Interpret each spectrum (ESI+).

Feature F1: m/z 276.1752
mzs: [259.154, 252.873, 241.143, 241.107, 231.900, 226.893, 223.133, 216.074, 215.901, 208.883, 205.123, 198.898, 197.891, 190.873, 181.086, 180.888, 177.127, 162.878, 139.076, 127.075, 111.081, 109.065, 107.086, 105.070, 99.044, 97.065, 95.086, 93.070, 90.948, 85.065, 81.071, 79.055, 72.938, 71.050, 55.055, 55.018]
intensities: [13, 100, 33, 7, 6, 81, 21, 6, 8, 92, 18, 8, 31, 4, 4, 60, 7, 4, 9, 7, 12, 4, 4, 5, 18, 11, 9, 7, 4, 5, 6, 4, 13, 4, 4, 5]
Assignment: Small ions: 95.086 C7H11+, 93.070 C7H9+, 81.071 C6H9+. It comes off at 163 s.

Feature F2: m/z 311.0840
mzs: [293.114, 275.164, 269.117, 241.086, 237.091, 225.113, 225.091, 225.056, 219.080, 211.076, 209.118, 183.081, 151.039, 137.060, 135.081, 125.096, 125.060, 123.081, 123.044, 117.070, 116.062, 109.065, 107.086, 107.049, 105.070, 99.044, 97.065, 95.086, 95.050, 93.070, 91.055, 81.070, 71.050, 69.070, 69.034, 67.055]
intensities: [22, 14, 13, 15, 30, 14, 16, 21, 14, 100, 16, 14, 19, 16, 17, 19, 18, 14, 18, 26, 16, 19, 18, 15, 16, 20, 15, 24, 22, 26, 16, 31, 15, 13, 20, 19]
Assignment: Small ions: 117.070 C9H9+, 107.086 C8H11+, 105.070 C8H9+, 95.086 C7H11+, 93.070 C7H9+, 91.055 C7H7+, 81.070 C6H9+, 71.050 C4H7O+, 69.070 C5H9+, 69.034 C4H5O+, 67.055 C5H7+. Commonly read as 91.055 (benzyl or tropylium), though other structures fit. Candidate ion formulas, none certain: C18H16O3P+ (95% of fragment height); C19H16ClO2+ (86% of fragment height). It comes off at 161 s.

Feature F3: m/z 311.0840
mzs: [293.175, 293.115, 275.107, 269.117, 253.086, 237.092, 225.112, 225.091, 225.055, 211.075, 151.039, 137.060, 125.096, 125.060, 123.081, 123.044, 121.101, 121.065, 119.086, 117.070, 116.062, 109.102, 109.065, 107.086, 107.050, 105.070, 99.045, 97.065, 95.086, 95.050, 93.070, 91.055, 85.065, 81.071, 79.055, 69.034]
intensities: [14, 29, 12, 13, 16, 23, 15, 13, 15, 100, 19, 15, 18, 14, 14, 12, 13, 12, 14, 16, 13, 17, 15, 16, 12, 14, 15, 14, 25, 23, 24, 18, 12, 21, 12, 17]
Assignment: Mass differences fit HCl to 275.107. Small ions: 119.086 C9H11+, 117.070 C9H9+, 109.102 C8H13+, 107.086 C8H11+, 105.070 C8H9+, 95.086 C7H11+, 93.070 C7H9+, 91.055 C7H7+, 85.065 C5H9O+, 81.071 C6H9+, 79.055 C6H7+, 69.034 C4H5O+. Commonly read as 91.055 (benzyl or tropylium), though other structures fit. Candidate ion formulas, none certain: C18H16O3P+ (90% of fragment height). It comes off at 160 s.

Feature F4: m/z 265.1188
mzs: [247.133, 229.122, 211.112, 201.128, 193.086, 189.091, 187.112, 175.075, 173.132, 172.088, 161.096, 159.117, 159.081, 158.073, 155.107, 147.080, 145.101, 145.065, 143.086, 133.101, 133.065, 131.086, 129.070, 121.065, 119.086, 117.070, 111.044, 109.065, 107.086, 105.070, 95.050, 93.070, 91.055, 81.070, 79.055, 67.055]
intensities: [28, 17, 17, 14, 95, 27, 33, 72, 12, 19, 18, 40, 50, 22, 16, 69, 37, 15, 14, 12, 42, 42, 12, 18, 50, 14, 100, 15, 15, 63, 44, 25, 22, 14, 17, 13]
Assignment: Ion formula C13H17N2O4+; adduct and structure open. A better scan would help confirm this. It comes off at 162 s.
Fragment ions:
67.055 = C5H7+
79.055 = C6H7+
81.070 = C6H9+
91.055 = C7H7+
93.070 = C7H9+
95.050 = C6H7O+
105.070 = C8H9+
107.086 = C8H11+
109.065 = C7H9O+
111.044 = C6H7O2+
117.070 = C9H9+
119.086 = C9H11+
121.065 = C8H9O+
129.070 = C10H9+
131.086 = C10H11+
133.065 = C9H9O+
133.101 = C10H13+
143.086 = C11H11+
145.065 = C10H9O+
145.101 = C11H13+
147.080 = C10H11O+
155.107 = C9H15O2+
158.073 = C11H10O+•
159.081 = C11H11O+
159.117 = C12H15+
161.096 = C11H13O+
172.088 = C12H12O+•
175.075 = C11H11O2+ (C2H6N2O2 lost)
189.091 = C12H13O2+ (CH4N2O2 lost)
193.086 = C11H13O3+ (C2H4N2O lost)

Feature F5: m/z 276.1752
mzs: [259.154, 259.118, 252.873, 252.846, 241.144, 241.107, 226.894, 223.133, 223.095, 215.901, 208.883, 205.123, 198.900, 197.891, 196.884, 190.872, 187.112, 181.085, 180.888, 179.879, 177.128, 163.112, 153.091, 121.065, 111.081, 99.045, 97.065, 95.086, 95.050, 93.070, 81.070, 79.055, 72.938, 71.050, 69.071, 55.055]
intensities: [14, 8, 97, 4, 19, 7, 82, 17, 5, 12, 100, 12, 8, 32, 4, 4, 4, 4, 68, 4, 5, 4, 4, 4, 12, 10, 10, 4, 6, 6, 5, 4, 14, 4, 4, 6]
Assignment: Small ions: 99.045 C5H7O2+, 97.065 C6H9O+, 93.070 C7H9+, 81.070 C6H9+, 55.055 C4H7+. It comes off at 160 s.

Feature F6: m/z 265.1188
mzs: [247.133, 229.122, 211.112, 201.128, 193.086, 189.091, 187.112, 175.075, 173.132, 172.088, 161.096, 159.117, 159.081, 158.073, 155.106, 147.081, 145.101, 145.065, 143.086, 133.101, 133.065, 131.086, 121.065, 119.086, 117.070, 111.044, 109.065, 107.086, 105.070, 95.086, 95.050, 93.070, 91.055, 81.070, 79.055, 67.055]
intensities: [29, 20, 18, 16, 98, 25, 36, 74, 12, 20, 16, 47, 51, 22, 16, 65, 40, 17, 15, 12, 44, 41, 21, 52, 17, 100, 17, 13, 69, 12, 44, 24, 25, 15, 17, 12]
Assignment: Ion formula C13H17N2O4+; adduct and structure open. A better scan would help confirm this. It comes off at 161 s.
Fragment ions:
67.055 = C5H7+
79.055 = C6H7+
81.070 = C6H9+
91.055 = C7H7+
93.070 = C7H9+
95.050 = C6H7O+
95.086 = C7H11+
105.070 = C8H9+
107.086 = C8H11+
109.065 = C7H9O+
111.044 = C6H7O2+
117.070 = C9H9+
119.086 = C9H11+
121.065 = C8H9O+
131.086 = C10H11+
133.065 = C9H9O+
133.101 = C10H13+
143.086 = C11H11+
145.065 = C10H9O+
145.101 = C11H13+
147.081 = C10H11O+
155.106 = C9H15O2+
158.073 = C11H10O+•
159.081 = C11H11O+
159.117 = C12H15+
161.096 = C11H13O+
172.088 = C12H12O+•
175.075 = C11H11O2+ (C2H6N2O2 lost)
189.091 = C12H13O2+ (CH4N2O2 lost)
193.086 = C11H13O3+ (C2H4N2O lost)

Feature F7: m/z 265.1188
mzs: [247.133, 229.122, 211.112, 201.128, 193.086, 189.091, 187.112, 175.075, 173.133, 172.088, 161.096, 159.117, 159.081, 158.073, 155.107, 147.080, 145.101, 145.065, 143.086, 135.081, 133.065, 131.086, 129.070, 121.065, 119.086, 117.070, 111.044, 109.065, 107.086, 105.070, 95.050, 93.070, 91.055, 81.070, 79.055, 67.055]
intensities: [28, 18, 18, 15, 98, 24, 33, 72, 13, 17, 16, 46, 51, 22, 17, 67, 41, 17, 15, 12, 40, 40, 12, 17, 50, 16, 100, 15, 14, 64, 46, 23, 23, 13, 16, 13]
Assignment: Ion formula C13H17N2O4+; adduct and structure open. A better scan would help confirm this. It comes off at 164 s.
Fragment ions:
67.055 = C5H7+
79.055 = C6H7+
81.070 = C6H9+
91.055 = C7H7+
93.070 = C7H9+
95.050 = C6H7O+
105.070 = C8H9+
107.086 = C8H11+
109.065 = C7H9O+
111.044 = C6H7O2+
117.070 = C9H9+
119.086 = C9H11+
121.065 = C8H9O+
129.070 = C10H9+
131.086 = C10H11+
133.065 = C9H9O+
135.081 = C9H11O+
143.086 = C11H11+
145.065 = C10H9O+
145.101 = C11H13+
147.080 = C10H11O+
155.107 = C9H15O2+
158.073 = C11H10O+•
159.081 = C11H11O+
159.117 = C12H15+
161.096 = C11H13O+
172.088 = C12H12O+•
175.075 = C11H11O2+ (C2H6N2O2 lost)
189.091 = C12H13O2+ (CH4N2O2 lost)
193.086 = C11H13O3+ (C2H4N2O lost)

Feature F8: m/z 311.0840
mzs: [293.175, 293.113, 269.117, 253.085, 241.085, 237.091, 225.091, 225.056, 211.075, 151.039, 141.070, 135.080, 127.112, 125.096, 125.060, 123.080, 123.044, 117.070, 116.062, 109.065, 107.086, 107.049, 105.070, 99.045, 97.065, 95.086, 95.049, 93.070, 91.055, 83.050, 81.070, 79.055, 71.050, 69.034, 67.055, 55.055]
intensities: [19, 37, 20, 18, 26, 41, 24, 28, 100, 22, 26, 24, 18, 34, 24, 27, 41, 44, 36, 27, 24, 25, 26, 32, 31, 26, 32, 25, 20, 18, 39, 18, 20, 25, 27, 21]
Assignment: Candidate ion formulas, none certain: C18H16O3P+ (95% of fragment height); C19H16ClO2+ (86% of fragment height). Top candidate: [M+H]+ of C18H15O3P. Assuming C18H16O3P+: fragment formulas: 141.070 C11H9+, 117.070 C9H9+, 107.086 C8H11+, 105.070 C8H9+, 93.070 C7H9+, 91.055 C7H7+, 81.070 C6H9+, 79.055 C6H7+, 67.055 C5H7+, 55.055 C4H7+. It comes off at 162 s.

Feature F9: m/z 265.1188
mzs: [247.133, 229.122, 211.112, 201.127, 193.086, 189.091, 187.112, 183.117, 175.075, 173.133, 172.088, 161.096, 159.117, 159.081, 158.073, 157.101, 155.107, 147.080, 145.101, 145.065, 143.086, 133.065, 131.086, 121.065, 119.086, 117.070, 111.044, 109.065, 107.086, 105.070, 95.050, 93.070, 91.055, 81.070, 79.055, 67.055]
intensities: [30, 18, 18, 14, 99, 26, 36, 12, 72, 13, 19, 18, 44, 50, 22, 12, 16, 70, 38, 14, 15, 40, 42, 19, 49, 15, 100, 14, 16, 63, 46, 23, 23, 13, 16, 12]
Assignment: Ion formula C13H17N2O4+; adduct and structure open. A better scan would help confirm this. It comes off at 161 s.
Fragment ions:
67.055 = C5H7+
79.055 = C6H7+
81.070 = C6H9+
91.055 = C7H7+
93.070 = C7H9+
95.050 = C6H7O+
105.070 = C8H9+
107.086 = C8H11+
109.065 = C7H9O+
111.044 = C6H7O2+
117.070 = C9H9+
119.086 = C9H11+
121.065 = C8H9O+
131.086 = C10H11+
133.065 = C9H9O+
143.086 = C11H11+
145.065 = C10H9O+
145.101 = C11H13+
147.080 = C10H11O+
155.107 = C9H15O2+
157.101 = C12H13+
158.073 = C11H10O+•
159.081 = C11H11O+
159.117 = C12H15+
161.096 = C11H13O+
172.088 = C12H12O+•
175.075 = C11H11O2+ (C2H6N2O2 lost)
189.091 = C12H13O2+ (CH4N2O2 lost)
193.086 = C11H13O3+ (C2H4N2O lost)

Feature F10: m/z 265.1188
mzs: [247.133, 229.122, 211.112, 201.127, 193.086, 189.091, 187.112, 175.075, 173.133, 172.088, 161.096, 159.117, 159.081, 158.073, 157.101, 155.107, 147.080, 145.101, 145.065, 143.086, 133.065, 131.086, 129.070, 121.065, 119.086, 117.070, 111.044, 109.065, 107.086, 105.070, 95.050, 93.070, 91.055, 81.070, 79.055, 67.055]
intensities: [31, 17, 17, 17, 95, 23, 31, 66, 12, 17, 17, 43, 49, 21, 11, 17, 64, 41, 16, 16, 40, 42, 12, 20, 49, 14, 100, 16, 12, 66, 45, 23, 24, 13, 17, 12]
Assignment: Ion formula C13H17N2O4+; adduct and structure open. A better scan would help confirm this. It comes off at 163 s.
Fragment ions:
67.055 = C5H7+
79.055 = C6H7+
81.070 = C6H9+
91.055 = C7H7+
93.070 = C7H9+
95.050 = C6H7O+
105.070 = C8H9+
107.086 = C8H11+
109.065 = C7H9O+
111.044 = C6H7O2+
117.070 = C9H9+
119.086 = C9H11+
121.065 = C8H9O+
129.070 = C10H9+
131.086 = C10H11+
133.065 = C9H9O+
143.086 = C11H11+
145.065 = C10H9O+
145.101 = C11H13+
147.080 = C10H11O+
155.107 = C9H15O2+
157.101 = C12H13+
158.073 = C11H10O+•
159.081 = C11H11O+
159.117 = C12H15+
161.096 = C11H13O+
172.088 = C12H12O+•
175.075 = C11H11O2+ (C2H6N2O2 lost)
189.091 = C12H13O2+ (CH4N2O2 lost)
193.086 = C11H13O3+ (C2H4N2O lost)

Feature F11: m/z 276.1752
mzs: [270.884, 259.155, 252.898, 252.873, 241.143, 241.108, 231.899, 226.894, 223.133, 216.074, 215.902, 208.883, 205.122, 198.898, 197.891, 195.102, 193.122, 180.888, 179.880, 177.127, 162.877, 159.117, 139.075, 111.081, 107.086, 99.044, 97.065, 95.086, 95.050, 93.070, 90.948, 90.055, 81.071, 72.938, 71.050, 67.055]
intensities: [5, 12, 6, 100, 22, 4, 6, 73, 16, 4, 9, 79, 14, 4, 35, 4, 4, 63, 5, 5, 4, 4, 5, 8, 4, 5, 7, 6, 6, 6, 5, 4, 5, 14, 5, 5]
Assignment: Small ions: 97.065 C6H9O+, 95.086 C7H11+, 93.070 C7H9+, 67.055 C5H7+. It comes off at 161 s.

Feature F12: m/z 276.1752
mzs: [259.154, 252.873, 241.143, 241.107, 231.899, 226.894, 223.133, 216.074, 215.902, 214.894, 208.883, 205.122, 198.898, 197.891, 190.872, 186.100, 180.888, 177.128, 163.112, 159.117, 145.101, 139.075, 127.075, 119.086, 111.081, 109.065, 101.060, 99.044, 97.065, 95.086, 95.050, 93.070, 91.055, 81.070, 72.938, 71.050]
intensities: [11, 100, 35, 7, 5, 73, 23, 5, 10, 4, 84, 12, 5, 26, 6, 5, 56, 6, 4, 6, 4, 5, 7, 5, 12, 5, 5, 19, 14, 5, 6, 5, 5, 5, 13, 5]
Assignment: Small ions: 71.050 C4H7O+. It comes off at 163 s.

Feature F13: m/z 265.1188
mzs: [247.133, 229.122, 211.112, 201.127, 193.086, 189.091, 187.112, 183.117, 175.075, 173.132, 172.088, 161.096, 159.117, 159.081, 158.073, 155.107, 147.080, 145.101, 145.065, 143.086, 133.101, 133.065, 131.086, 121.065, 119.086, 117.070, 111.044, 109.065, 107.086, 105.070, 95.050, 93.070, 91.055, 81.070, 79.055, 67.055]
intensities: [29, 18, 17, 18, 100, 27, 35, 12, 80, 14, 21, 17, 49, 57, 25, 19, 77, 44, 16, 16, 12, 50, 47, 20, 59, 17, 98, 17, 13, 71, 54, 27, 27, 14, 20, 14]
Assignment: Ion formula C13H17N2O4+; adduct and structure open. A better scan would help confirm this. It comes off at 163 s.
Fragment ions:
67.055 = C5H7+
79.055 = C6H7+
81.070 = C6H9+
91.055 = C7H7+
93.070 = C7H9+
95.050 = C6H7O+
105.070 = C8H9+
107.086 = C8H11+
109.065 = C7H9O+
111.044 = C6H7O2+
117.070 = C9H9+
119.086 = C9H11+
121.065 = C8H9O+
131.086 = C10H11+
133.065 = C9H9O+
133.101 = C10H13+
143.086 = C11H11+
145.065 = C10H9O+
145.101 = C11H13+
147.080 = C10H11O+
155.107 = C9H15O2+
158.073 = C11H10O+•
159.081 = C11H11O+
159.117 = C12H15+
161.096 = C11H13O+
172.088 = C12H12O+•
175.075 = C11H11O2+ (C2H6N2O2 lost)
189.091 = C12H13O2+ (CH4N2O2 lost)
193.086 = C11H13O3+ (C2H4N2O lost)

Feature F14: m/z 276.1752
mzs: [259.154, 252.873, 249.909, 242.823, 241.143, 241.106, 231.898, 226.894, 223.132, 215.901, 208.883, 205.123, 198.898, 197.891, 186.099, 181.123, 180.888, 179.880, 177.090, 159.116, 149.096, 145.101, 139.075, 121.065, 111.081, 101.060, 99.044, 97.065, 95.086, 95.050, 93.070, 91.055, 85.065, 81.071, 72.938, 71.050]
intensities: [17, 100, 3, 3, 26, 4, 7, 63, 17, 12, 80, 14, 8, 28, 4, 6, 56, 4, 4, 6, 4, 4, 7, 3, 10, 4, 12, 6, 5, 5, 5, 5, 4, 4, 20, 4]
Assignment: Small ions: 93.070 C7H9+, 91.055 C7H7+. It comes off at 161 s.

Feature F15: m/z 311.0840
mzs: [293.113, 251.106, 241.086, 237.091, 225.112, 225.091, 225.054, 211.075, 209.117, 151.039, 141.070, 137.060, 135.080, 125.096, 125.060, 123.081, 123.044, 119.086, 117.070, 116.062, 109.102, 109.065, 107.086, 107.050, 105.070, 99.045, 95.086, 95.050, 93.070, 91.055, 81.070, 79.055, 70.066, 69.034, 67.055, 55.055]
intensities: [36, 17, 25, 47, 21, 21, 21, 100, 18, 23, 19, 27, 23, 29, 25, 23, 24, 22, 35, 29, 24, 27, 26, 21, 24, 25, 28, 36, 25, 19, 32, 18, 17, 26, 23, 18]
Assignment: Small ions: 141.070 C11H9+, 119.086 C9H11+, 117.070 C9H9+, 109.102 C8H13+, 107.086 C8H11+, 105.070 C8H9+, 95.086 C7H11+, 93.070 C7H9+, 91.055 C7H7+, 81.070 C6H9+, 79.055 C6H7+, 70.066 C4H8N+, 69.034 C4H5O+, 67.055 C5H7+, 55.055 C4H7+. Commonly read as 91.055 (benzyl or tropylium), 70.066 (proline immonium), though other structures fit. It comes off at 162 s.

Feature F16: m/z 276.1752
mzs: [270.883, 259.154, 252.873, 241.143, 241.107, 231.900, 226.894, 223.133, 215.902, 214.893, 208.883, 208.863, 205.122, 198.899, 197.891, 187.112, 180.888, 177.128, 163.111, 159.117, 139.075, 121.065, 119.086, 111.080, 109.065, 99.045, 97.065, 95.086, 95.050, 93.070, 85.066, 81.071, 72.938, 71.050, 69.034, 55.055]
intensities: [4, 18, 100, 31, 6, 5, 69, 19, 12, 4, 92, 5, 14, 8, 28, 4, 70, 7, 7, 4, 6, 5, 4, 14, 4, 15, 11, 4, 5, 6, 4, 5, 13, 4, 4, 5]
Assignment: Small ions: 99.045 C5H7O2+, 93.070 C7H9+. It comes off at 162 s.

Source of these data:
Source given for the study: chemicals
Acquired on: Q Exactive Plus
Time: 2880 min
Material: hydroxybupropion
Setting: Metal surface
Dose: 0.0001 uM
Study: Swabbing Project Massive Documents data
